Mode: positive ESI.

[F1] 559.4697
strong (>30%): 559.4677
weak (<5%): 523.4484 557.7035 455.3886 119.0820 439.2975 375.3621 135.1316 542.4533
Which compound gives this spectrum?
Best ion formula, uncertain: C34H64NaO4+. Retention 193 s.

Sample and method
Organism listed for the study: Homo sapiens
Dataset: Metabolomics Workbench ST000708 - GNPS - Metabolic effects of weight reduction of very low energy diet vs dietary counseling
